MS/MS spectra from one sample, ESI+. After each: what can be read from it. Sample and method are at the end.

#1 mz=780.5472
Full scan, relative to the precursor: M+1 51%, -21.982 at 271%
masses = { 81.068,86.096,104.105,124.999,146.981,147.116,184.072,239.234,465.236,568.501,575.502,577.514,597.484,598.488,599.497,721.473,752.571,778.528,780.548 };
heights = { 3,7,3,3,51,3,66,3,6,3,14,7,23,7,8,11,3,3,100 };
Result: Tentatively the lipid PC 36:5 (C44H78NO8P, [M+H]+). Retention time: 16.6 min. CE 20.
Peak formulas, by exact mass: 780.548 = C44H79NO8P+ precursor; 575.502 = C37H67O4+; 184.072 = C5H15NO4P+; 147.116 = C11H15+; 124.999 = C2H6O4P+; 86.096 = C5H12N+

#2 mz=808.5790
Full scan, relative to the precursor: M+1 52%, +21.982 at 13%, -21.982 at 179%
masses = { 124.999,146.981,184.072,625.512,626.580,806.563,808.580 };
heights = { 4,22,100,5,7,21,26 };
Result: Tentative composition C44H84NNaO8P+. This ion alone may not settle the call. Retention time: 16.6 min. CE 20.
Peak formulas, by exact mass: 808.580 = C44H84NNaO8P+ precursor; 626.580 = C40H77NNaO2+ loss of C4H7O6P; 146.981 = C2H5NaO4P+

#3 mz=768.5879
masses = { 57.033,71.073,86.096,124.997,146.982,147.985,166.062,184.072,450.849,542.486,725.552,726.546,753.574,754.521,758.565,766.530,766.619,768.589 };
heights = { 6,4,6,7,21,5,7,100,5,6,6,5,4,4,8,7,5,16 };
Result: Likely formula C44H82NO7P ([M+H]+, ion C44H83NO7P+). The spectrum may be mixed. Retention time: 16.5 min. CE 20.
Peak formulas, by exact mass: 768.589 = C44H83NO7P+ precursor; 184.072 = C5H15NO4P+; 166.062 = C5H13NO3P+; 86.096 = C5H12N+; 57.033 = C3H5O+

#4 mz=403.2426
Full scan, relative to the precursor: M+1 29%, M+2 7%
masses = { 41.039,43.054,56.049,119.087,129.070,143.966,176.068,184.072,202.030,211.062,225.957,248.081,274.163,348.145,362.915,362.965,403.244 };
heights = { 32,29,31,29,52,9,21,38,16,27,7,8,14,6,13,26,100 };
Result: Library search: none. No formula scored well. Low-mass fragments fit 129.070 C10H9+, 56.049 C3H6N+, 43.054 C3H7+, 41.039 C3H5+. Retention time: 16.6 min. CE 20.

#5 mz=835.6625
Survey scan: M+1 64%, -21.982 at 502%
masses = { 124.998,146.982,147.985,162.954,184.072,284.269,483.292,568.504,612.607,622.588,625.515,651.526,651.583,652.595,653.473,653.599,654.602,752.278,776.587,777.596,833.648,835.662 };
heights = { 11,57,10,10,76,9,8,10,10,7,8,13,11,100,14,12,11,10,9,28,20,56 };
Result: Likely formula C47H93N2O6P ([M+Na]+, ion C47H93N2NaO6P+). Retention time: 16.6 min. CE 20.
Peak formulas, by exact mass: 835.662 = C47H93N2NaO6P+ precursor; 776.587 = C44H84NNaO6P+ loss of C3H9N; 652.595 = C42H79NNaO2+ loss of C5H14NO4P; 622.588 = C41H77NNaO+; 612.607 = C42H78NO+; 568.504 = C36H67NNaO2+; 483.292 = C23H45N2NaO5P+; 146.982 = C2H5NaO4P+; 124.998 = C4HN2O3+

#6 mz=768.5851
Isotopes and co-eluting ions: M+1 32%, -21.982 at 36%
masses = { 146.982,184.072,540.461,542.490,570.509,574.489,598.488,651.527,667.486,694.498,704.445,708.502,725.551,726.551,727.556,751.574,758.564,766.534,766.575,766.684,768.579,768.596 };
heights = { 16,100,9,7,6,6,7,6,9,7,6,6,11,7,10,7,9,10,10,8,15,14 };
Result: Tentative composition C44H83NO7P+. Retention time: 16.6 min. CE 20.
Peak formulas, by exact mass: 768.579 = C44H83NO7P+ precursor; 542.490 = C36H64NO2+; 184.072 = C5H15NO4P+

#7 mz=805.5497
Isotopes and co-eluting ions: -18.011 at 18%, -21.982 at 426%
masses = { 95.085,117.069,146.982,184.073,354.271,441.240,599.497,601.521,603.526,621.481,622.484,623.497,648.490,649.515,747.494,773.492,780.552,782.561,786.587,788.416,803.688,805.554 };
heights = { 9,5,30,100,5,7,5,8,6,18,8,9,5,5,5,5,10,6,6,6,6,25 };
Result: Likely the lipid PC 38:7 (C46H78NO8P, [M+H]+). The selected precursor is its M+1 isotope peak. Retention time: 16.6 min. CE 20.

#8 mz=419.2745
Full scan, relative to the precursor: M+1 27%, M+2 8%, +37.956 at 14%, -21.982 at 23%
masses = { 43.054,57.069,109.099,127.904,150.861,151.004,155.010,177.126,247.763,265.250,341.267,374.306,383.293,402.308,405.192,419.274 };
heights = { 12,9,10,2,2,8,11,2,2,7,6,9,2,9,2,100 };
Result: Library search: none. Ranked ion formulas (unconfirmed): C23H40NaO5+ 0.29. Low-mass fragments fit 57.069 C4H9+, 43.054 C3H7+. Retention time: 16.5 min. CE 20.

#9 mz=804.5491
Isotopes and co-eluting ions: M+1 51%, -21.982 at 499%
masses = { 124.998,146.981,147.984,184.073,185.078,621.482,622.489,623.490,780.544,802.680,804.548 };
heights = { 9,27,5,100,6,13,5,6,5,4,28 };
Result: Likely the lipid PC 38:7 (C46H78NO8P, [M+H]+). This scan alone may not settle the call. Retention time: 16.6 min. CE 20.
Peak formulas, by exact mass: 804.548 = C46H79NO8P+ precursor; 621.482 = C34H70O7P+ loss of C12H9NO; 184.073 = C5H15NO4P+

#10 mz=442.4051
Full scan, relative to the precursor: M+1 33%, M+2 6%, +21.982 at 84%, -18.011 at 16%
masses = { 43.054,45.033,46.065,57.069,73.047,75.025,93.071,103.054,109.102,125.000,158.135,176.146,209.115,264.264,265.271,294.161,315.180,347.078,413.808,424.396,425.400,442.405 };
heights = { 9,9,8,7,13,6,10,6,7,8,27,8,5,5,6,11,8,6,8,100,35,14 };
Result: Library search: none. No formula scored well. Neutral losses: H2O to 424.396. Low-mass fragments fit 46.065 C2H8N+, 45.033 C2H5O+, 43.054 C3H7+. Retention time: 16.5 min. CE 20.

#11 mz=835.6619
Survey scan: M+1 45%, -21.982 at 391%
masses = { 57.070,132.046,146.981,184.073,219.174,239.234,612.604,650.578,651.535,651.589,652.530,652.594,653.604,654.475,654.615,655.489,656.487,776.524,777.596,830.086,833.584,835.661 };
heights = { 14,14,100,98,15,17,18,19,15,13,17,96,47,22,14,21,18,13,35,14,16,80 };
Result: Tentative composition C47H93N2NaO6P+. This scan alone may not settle the call. Retention time: 16.6 min. CE 20.
Peak formulas, by exact mass: 835.661 = C47H93N2NaO6P+ precursor; 652.530 = C38H73N2O4P+•; 219.174 = C15H23O+; 146.981 = C2H5NaO4P+; 57.070 = C4H9+

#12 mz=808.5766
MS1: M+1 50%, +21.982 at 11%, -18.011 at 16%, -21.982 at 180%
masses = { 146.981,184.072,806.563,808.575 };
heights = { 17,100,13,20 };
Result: Tentative composition C44H84NNaO8P+. This ion alone may not settle the call. Retention time: 16.6 min. CE 20.
Peak formulas, by exact mass: 808.575 = C44H84NNaO8P+ precursor; 146.981 = C2H5NaO4P+

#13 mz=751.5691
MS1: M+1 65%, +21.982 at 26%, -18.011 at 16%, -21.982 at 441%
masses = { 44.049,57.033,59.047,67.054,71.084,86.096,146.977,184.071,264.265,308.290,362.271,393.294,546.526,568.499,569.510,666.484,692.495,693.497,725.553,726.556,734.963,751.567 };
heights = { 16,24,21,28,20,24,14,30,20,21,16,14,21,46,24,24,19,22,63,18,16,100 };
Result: Composition C41H81N2NaO6P+; not identified further. This ion alone may not settle the call. Retention time: 16.5 min. CE 20.

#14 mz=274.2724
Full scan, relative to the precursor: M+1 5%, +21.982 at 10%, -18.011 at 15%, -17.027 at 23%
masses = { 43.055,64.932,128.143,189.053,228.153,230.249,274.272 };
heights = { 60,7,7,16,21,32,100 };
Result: Tentative composition C16H36NO2+. Retention time: 16.6 min. CE 20.

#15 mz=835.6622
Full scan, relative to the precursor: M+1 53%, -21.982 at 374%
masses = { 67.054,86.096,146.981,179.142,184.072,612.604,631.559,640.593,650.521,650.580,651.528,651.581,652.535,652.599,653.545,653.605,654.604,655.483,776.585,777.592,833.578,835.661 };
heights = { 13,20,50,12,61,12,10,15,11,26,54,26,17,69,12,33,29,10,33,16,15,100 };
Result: Likely the lipid SM 42:2;O2 (C47H93N2O6P, [M+Na]+). Retention time: 16.6 min. CE 20.
Peak formulas, by exact mass: 835.661 = C47H93N2NaO6P+ precursor; 650.521 = C37H74NNaO4P+ loss of C10H19NO2; 179.142 = C12H19O+; 146.981 = C2H5NaO4P+; 86.096 = C5H12N+; 67.054 = C5H7+

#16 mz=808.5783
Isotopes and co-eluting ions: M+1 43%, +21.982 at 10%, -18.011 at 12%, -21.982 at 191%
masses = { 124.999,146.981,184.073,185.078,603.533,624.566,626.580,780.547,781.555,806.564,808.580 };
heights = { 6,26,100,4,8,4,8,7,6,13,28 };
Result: Tentative composition C44H84NNaO8P+. This ion alone may not settle the call. Retention time: 16.6 min. CE 20.
Peak formulas, by exact mass: 808.580 = C44H84NNaO8P+ precursor; 780.547 = C42H80NNaO8P+ loss of C2H4; 624.566 = C40H75NNaO2+ loss of C4H9O6P; 603.533 = C39H71O4+; 146.981 = C2H5NaO4P+

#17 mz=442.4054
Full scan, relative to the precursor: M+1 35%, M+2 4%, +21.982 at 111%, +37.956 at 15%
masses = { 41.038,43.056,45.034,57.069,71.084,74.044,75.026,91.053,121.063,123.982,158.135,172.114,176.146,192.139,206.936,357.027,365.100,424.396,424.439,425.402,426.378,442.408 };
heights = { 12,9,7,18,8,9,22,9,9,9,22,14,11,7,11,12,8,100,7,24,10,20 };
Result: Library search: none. Ranked ion formulas (unconfirmed): C27H56NOS+ 0.50. The first would be C27H55NOS as [M+H]+. If C27H56NOS+: assigned ions: 424.396 C27H54NS+, 176.146 C9H22NS+, 172.114 C9H18NS+, 75.026 C3H7S+, 71.084 C5H11+, 57.069 C4H9+, 45.034 C2H5O+, 41.038 C3H5+. Neutral losses: H2O to 424.396. Retention time: 16.5 min. CE 20.

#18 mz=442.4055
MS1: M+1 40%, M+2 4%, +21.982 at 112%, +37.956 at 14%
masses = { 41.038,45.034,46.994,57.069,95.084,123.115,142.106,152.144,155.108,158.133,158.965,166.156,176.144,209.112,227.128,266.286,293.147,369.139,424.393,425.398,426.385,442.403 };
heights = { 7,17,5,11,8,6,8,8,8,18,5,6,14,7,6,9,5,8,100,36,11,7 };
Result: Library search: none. No formula scored well. Low-mass fragments fit 57.069 C4H9+, 41.038 C3H5+. Retention time: 16.5 min. CE 20.

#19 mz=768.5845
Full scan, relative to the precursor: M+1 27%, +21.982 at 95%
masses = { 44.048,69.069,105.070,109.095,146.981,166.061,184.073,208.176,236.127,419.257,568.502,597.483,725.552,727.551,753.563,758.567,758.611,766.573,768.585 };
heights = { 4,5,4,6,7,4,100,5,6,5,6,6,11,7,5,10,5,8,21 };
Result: Composition C44H83NO7P+; not identified further. This scan alone may not settle the call. Retention time: 16.6 min. CE 20.
Peak formulas, by exact mass: 768.585 = C44H83NO7P+ precursor; 597.483 = C32H70O7P+ loss of C12H13N; 419.257 = C28H35O3+; 236.127 = C13H18NO3+; 184.073 = C5H15NO4P+; 105.070 = C8H9+; 69.069 = C5H9+; 44.048 = C2H6N+

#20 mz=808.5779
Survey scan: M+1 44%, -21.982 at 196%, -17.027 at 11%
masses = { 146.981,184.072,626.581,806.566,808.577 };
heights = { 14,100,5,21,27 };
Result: Tentative composition C44H84NNaO8P+. This ion alone may not settle the call. Retention time: 16.5 min. CE 20.
Peak formulas, by exact mass: 808.577 = C44H84NNaO8P+ precursor; 626.581 = C40H77NNaO2+ loss of C4H7O6P; 146.981 = C2H5NaO4P+

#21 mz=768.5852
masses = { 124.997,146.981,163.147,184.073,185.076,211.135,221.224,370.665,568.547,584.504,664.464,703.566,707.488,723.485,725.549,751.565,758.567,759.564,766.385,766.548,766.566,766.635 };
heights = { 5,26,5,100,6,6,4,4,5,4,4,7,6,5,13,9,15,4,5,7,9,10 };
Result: Likely the lipid PC O-36:4 (C44H82NO7P, [M+H]+). The spectrum may be mixed. Retention time: 16.6 min. CE 20.
Peak formulas, by exact mass: 184.073 = C5H15NO4P+; 163.147 = C12H19+

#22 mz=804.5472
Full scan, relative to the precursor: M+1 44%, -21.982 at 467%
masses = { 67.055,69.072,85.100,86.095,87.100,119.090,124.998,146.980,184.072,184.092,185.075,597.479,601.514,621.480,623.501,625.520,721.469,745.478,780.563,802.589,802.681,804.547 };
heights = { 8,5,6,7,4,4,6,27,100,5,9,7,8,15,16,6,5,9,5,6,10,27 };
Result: Likely the lipid PC 38:7 (C46H78NO8P, [M+H]+). This scan alone may not settle the call. Retention time: 16.5 min. CE 20.
Peak formulas, by exact mass: 804.547 = C46H79NO8P+ precursor; 745.478 = C43H70O8P+ loss of C3H9N; 184.072 = C5H15NO4P+; 85.100 = C6H13+; 67.055 = C5H7+

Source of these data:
Source: Homo sapiens
Instrument: Bruker TIMS tof MS
Preparation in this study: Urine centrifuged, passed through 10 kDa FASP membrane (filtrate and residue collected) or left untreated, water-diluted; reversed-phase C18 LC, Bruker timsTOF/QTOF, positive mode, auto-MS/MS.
This injection: material: urine; extract: FASP residue (concentrate); chromatography: Reversed phase; Bruker Intensity Solo 1.8 C18-2 (2.1 × 100 mm 1.8 μm 90 Å)
Dataset: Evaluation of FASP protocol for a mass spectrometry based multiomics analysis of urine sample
